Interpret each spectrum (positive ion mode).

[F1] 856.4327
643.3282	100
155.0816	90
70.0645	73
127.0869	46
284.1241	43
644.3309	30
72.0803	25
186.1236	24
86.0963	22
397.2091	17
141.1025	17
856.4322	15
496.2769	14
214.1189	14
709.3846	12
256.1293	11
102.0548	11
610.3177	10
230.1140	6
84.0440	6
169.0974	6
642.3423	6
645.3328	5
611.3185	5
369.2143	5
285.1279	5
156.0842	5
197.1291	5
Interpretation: Low-mass fragments fit 169.0974 C8H13N2O2+, 155.0816 C7H11N2O2+, 141.1025 C7H13N2O+, 127.0869 C6H11N2O+, 102.0548 C4H8NO2+, 86.0963 C5H12N+, 84.0440 C4H6NO+, 72.0803 C4H10N+, 70.0645 C4H8N+. Possible markers: 86.0963 (leucine or isoleucine immonium), 70.0645 (proline immonium). No formula scored well. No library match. RT = 466 s

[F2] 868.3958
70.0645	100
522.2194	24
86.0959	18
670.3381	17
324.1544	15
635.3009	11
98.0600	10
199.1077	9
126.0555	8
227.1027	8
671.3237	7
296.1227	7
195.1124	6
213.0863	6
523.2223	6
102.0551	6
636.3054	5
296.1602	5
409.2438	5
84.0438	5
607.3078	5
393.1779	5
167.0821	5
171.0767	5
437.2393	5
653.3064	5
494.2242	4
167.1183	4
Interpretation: Low-mass fragments fit 126.0555 C6H8NO2+, 102.0551 C4H8NO2+, 86.0959 C5H12N+, 84.0438 C4H6NO+, 70.0645 C4H8N+. Possible markers: 86.0959 (leucine or isoleucine immonium), 70.0645 (proline immonium). No formula scored well. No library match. RT = 464 s

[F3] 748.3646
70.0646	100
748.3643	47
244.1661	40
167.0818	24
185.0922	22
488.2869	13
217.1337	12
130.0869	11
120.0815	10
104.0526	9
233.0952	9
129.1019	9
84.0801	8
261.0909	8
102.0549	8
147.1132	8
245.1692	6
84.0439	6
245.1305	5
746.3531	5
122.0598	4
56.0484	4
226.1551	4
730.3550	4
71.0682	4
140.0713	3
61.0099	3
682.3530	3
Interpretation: Likely CSCCC(NC(=O)C(N)CCC(=O)O)C(=O)N1CCCC1C(=O)NC(Cc1ccccc1)C(=O)N1CCCC1C(=O)NC(CCCCN)C(=O)O or a close isomer (C35H53N7O9S, [M+H]+). Class: Polypeptides. RT = 460 s.
Fragment ions: 70.0646 C4H8N+; 84.0439 C4H6NO+; 84.0801 C5H10N+; 102.0549 C4H8NO2+; 104.0526 C4H10NS+; 120.0815 C8H10N+; 122.0598 C7H8NO+; 129.1019 C6H13N2O+; 130.0869 C6H12NO2+; 147.1132 C6H15N2O2+; 167.0818 C8H11N2O2+; 185.0922 C8H13N2O3+; 217.1337 C13H17N2O+; 226.1551 C11H20N3O2+; 244.1661 C11H22N3O3+; 748.3643 precursor
Possible structures for C35H53N7O9S [M+H]+ (probability): CSCCC(NC(=O)C(N)CCC(=O)O)C(=O)N1CCCC1C(=O)NC(Cc1ccccc1)C(=O)N1CCCC1C(=O)NC(CCCCN)C(=O)O: 72%; other: 28%

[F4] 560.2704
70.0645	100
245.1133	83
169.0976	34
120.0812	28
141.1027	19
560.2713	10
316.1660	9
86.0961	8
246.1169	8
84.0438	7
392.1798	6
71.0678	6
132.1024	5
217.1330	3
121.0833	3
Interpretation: Likely CC(N)C(=O)N1CCCC1C(=O)NC(Cc1ccccc1)C(=O)N1CCCC1C(=O)NC(CCC(=O)O)C(=O)O or a close isomer (C27H37N5O8, [M+H]+). Class: Polypeptides. RT = 461 s.
Fragment ions: 70.0645 C4H8N+; 84.0438 C4H6NO+; 86.0961 C5H12N+; 120.0812 C8H10N+; 132.1024 C6H14NO2+; 141.1027 C7H13N2O+; 169.0976 C8H13N2O2+; 245.1133 C10H17N2O5+; 316.1660 C17H22N3O3+; 392.1798 C14H26N5O8+; 560.2713 precursor
Possible structures for C27H37N5O8 [M+H]+ (probability): CC(N)C(=O)N1CCCC1C(=O)NC(Cc1ccccc1)C(=O)N1CCCC1C(=O)NC(CCC(=O)O)C(=O)O: 76%; other: 24%

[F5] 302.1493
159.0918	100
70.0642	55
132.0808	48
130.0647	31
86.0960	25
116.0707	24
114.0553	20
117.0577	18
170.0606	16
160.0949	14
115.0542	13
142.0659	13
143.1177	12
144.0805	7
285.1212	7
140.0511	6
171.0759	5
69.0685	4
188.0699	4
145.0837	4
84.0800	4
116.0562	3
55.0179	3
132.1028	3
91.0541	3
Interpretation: Likely trp-pro, NC(Cc1c[nH]c2ccccc12)C(=O)N1CCCC1C(=O)O or a close isomer (C16H19N3O3, [M+H]+). RT = 464 s.
Fragment ions: 70.0642 C4H8N+; 86.0960 C5H12N+; 114.0553 C5H8NO2+; 115.0542 C9H7+; 116.0707 C5H10NO2+; 117.0577 C8H7N+•; 130.0647 C9H8N+; 132.0808 C9H10N+; 142.0659 C10H8N+; 143.1177 C7H15N2O+; 144.0805 C10H10N+; 159.0918 C10H11N2+; 170.0606 C11H8NO+; 171.0759 C7H11N2O3+; 188.0699 C11H10NO2+
Possible structures for C16H19N3O3 [M+H]+ (probability): trp-pro, NC(Cc1c[nH]c2ccccc12)C(=O)N1CCCC1C(=O)O: 48%; other: 52%

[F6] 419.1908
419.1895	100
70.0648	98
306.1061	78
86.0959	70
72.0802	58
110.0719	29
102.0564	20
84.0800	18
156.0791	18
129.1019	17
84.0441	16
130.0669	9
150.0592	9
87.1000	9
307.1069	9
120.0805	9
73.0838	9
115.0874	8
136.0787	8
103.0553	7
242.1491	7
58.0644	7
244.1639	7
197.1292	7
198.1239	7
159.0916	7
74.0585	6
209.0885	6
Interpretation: C18H28N4NaO6+; most likely C18H28N4O6 as [M+Na]+. No structure assigned. Class: Polypeptides. This ion alone may not settle the call. RT = 468 s.
Fragment ions: 58.0644 C3H8N+; 70.0648 C4H8N+; 72.0802 C4H10N+; 84.0441 C4H6NO+; 84.0800 C5H10N+; 86.0959 C5H12N+; 103.0553 C8H7+; 110.0719 C5H8N3+; 115.0874 C5H11N2O+; 120.0805 C8H10N+; 129.1019 C6H13N2O+; 156.0791 C9H11NNa+; 159.0916 C10H11N2+; 197.1292 C10H17N2O2+; 198.1239 C9H16N3O2+; 209.0885 C5H13N4O5+; 244.1639 C9H23N3NaO3+; 306.1061 C12H17N3NaO5+; 419.1895 precursor

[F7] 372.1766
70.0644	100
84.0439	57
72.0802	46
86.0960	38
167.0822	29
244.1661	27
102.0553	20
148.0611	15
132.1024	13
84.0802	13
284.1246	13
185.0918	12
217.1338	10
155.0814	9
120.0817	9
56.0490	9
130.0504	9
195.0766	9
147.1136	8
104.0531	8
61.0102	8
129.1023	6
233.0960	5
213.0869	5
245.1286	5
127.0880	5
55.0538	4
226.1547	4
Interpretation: Tentative composition C16H26N3O7+. RT = 459 s.
Fragment ions: 55.0538 C4H7+; 56.0490 C3H6N+; 70.0644 C4H8N+; 72.0802 C4H10N+; 84.0439 C4H6NO+; 84.0802 C5H10N+; 86.0960 C5H12N+; 102.0553 C4H8NO2+; 120.0817 C8H10N+; 129.1023 C6H13N2O+; 130.0504 C5H8NO3+; 132.1024 C6H14NO2+; 147.1136 C6H15N2O2+; 148.0611 C5H10NO4+; 155.0814 C7H11N2O2+; 167.0822 C8H11N2O2+; 185.0918 C8H13N2O3+; 195.0766 C9H11N2O3+; 213.0869 C9H13N2O4+; 217.1338 C13H17N2O+; 244.1661 C11H22N3O3+; 245.1286 C14H17N2O2+; 284.1246 C12H18N3O5+ loss of C4H8O2

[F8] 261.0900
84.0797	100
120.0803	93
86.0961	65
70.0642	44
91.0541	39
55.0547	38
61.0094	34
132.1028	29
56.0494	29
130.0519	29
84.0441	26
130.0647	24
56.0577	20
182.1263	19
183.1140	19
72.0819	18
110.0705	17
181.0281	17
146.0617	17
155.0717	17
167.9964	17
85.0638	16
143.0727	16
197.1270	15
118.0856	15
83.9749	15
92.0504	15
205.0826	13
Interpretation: Tentative composition C10H17N2O4S+. This ion alone may not settle the call. RT = 460 s.
Fragment ions: 55.0547 C4H7+; 56.0494 C3H6N+; 70.0642 C4H8N+; 84.0441 C4H6NO+; 86.0961 C5H12N+; 91.0541 C7H7+; 92.0504 C6H6N+; 118.0856 C5H12NO2+; 120.0803 C8H10N+; 130.0519 C8H6N2+•; 130.0647 C9H8N+; 132.1028 C6H14NO2+; 143.0727 C10H9N+•; 181.0281 C4H9N2O4S+ loss of C6H8

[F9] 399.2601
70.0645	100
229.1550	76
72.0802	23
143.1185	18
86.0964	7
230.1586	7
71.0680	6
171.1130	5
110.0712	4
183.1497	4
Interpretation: Tentatively CCC(C)C(NC(=O)C1CCCN1C(=O)C(NC(=O)C(C)N)C(C)C)C(=O)O or a related isomer (C19H34N4O5, [M+H]+). RT = 457 s.
Fragment ions: 70.0645 C4H8N+; 72.0802 C4H10N+; 86.0964 C5H12N+; 143.1185 C7H15N2O+; 171.1130 C8H15N2O2+; 229.1550 C11H21N2O3+
Possible structures for C19H34N4O5 [M+H]+ (probability): CCC(C)C(NC(=O)C1CCCN1C(=O)C(NC(=O)C(C)N)C(C)C)C(=O)O: 36%; CC(C)CC(NC(=O)C1CCCN1C(=O)C(NC(=O)C(C)N)C(C)C)C(=O)O (in silico): 3%; other: 61%

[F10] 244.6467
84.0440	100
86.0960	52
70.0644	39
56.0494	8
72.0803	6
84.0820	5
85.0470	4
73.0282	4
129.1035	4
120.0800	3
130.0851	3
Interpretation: No formula scored well. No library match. RT = 460 s

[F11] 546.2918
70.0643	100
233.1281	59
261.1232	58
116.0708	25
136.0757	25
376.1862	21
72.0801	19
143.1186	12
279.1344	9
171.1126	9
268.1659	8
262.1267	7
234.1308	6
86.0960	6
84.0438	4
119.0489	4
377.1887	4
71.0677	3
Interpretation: Tentatively CC(N)C(=O)NC(C(=O)N1CCCC1C(=O)NC(Cc1ccc(O)cc1)C(=O)N1CCCC1C(=O)O)C(C)C or a related isomer (C27H39N5O7, [M+H]+). Class: Polypeptides. RT = 462 s.
Fragment ions: 70.0643 C4H8N+; 72.0801 C4H10N+; 84.0438 C4H6NO+; 86.0960 C5H12N+; 116.0708 C5H10NO2+; 136.0757 C8H10NO+; 143.1186 C7H15N2O+; 171.1126 C8H15N2O2+; 233.1281 C13H17N2O2+; 261.1232 C14H17N2O3+; 268.1659 C13H22N3O3+; 279.1344 C14H19N2O4+; 376.1862 C19H26N3O5+
Possible structures for C27H39N5O7 [M+H]+ (probability): CC(N)C(=O)NC(C(=O)N1CCCC1C(=O)NC(Cc1ccc(O)cc1)C(=O)N1CCCC1C(=O)O)C(C)C: 57%; other: 43%

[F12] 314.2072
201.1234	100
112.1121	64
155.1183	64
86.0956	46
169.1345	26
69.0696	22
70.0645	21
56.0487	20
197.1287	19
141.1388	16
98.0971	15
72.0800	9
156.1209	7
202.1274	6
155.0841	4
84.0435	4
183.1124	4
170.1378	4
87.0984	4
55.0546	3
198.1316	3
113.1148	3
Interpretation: C15H28N3O4+; most likely C15H27N3O4 as [M+H]+. No structure assigned. Class: Carboxylic acids and derivatives. RT = 462 s.
Fragment ions: 56.0487 C3H6N+; 69.0696 C5H9+; 70.0645 C4H8N+; 72.0800 C4H10N+; 84.0435 C4H6NO+; 86.0956 C5H12N+; 98.0971 C6H12N+; 112.1121 C7H14N+; 141.1388 C8H17N2+; 155.1183 C8H15N2O+; 169.1345 C9H17N2O+; 197.1287 C10H17N2O2+; 201.1234 C9H17N2O3+

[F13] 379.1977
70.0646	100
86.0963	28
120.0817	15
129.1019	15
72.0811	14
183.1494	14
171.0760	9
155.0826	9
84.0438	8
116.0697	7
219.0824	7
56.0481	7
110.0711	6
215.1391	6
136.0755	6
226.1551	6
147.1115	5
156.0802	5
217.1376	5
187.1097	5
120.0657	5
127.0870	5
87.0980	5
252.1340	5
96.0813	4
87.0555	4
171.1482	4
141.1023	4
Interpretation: Tentative composition C18H27N4O5+. This scan alone may not settle the call. RT = 467 s.
Fragment ions: 70.0646 C4H8N+; 72.0811 C4H10N+; 84.0438 C4H6NO+; 86.0963 C5H12N+; 96.0813 C6H10N+; 110.0711 C5H8N3+; 120.0657 C4H10NO3+; 120.0817 C8H10N+; 127.0870 C6H11N2O+; 129.1019 C6H13N2O+; 136.0755 C8H10NO+; 155.0826 C7H11N2O2+; 156.0802 C11H10N+; 171.0760 C7H11N2O3+; 183.1494 C10H19N2O+; 215.1391 C10H19N2O3+; 226.1551 C11H20N3O2+; 252.1340 C12H18N3O3+

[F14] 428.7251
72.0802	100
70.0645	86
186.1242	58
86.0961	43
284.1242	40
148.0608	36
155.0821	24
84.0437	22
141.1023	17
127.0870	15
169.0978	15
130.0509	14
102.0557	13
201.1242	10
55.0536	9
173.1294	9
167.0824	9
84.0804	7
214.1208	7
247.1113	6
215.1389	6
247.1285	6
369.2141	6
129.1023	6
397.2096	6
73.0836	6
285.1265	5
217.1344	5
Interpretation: Low-mass fragments fit 141.1023 C7H13N2O+, 129.1023 C6H13N2O+, 127.0870 C6H11N2O+, 102.0557 C4H8NO2+, 86.0961 C5H12N+, 84.0804 C5H10N+, 84.0437 C4H6NO+, 72.0802 C4H10N+, 70.0645 C4H8N+, 55.0536 C4H7+. Possible markers: 86.0961 (leucine or isoleucine immonium), 84.0437 (glutamate or glutamine fragment), 70.0645 (proline immonium). No formula scored well. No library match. RT = 468 s

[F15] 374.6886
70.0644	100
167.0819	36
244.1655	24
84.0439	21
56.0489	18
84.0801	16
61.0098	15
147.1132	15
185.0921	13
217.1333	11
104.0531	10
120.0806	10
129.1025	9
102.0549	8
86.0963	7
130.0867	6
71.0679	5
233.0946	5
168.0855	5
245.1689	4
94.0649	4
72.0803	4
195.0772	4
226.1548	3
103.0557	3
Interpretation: Low-mass fragments fit 167.0819 C8H11N2O2+, 147.1132 C6H15N2O2+, 130.0867 C6H12NO2+, 129.1025 C6H13N2O+, 120.0806 C8H10N+, 102.0549 C4H8NO2+, 86.0963 C5H12N+, 84.0801 C5H10N+, 84.0439 C4H6NO+, 70.0644 C4H8N+, 56.0489 C3H6N+. Possible markers: 84.0801 (lysine or pipecolate immonium), 84.0439 (glutamate or glutamine fragment), 70.0644 (proline immonium). No formula scored well. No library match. RT = 458 s

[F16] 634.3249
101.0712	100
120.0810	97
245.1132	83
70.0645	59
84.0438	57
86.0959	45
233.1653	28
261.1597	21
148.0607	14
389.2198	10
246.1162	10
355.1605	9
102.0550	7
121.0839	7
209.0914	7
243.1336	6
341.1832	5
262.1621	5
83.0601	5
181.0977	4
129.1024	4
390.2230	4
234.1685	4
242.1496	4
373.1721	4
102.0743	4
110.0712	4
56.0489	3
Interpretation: Tentative composition C30H45N6O9+. What was isolated is the M+1 isotope of that ion. RT = 459 s

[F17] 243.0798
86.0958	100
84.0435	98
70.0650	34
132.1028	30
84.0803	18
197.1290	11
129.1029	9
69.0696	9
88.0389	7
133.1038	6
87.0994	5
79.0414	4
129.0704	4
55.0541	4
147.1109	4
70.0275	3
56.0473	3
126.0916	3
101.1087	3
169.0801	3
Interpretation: C10H15N2O3S+; most likely C10H14N2O3S as [M+H]+. No structure assigned. This scan alone may not settle the call. RT = 460 s.
Fragment ions: 69.0696 C5H9+; 70.0650 C4H8N+; 84.0435 C4H6NO+; 84.0803 C5H10N+; 86.0958 C5H12N+; 88.0389 C3H6NO2+; 129.0704 C10H9+; 129.1029 C6H13N2O+

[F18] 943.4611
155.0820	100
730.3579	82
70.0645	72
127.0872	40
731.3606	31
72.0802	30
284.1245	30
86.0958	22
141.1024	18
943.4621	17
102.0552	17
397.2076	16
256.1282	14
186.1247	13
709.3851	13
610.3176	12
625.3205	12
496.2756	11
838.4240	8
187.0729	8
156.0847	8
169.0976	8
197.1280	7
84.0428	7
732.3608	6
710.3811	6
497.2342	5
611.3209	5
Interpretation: Low-mass fragments fit 169.0976 C8H13N2O2+, 141.1024 C7H13N2O+, 127.0872 C6H11N2O+, 102.0552 C4H8NO2+, 86.0958 C5H12N+, 72.0802 C4H10N+, 70.0645 C4H8N+. Possible markers: 86.0958 (leucine or isoleucine immonium), 70.0645 (proline immonium). No formula scored well. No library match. RT = 459 s

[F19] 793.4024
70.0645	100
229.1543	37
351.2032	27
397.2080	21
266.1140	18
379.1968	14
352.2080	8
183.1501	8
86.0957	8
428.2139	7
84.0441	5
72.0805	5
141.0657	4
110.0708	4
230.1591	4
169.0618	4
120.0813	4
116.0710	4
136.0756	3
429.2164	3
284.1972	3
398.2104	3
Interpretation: Low-mass fragments fit 86.0957 C5H12N+, 84.0441 C4H6NO+, 70.0645 C4H8N+. Possible markers: 70.0645 (proline immonium). No formula scored well. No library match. RT = 468 s

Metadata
Species: Pseudomonas aeruginosa
Mass spectrometer: timsTOF Pro
Medium: LB medium
Material: bacterial cell pellet
Time: grown to OD600 about 2
Extract: methanol
Method: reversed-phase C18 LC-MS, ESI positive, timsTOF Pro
Strain: isolate CH2860
Title: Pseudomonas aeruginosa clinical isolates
Tags: Pseudomonas aeruginosa
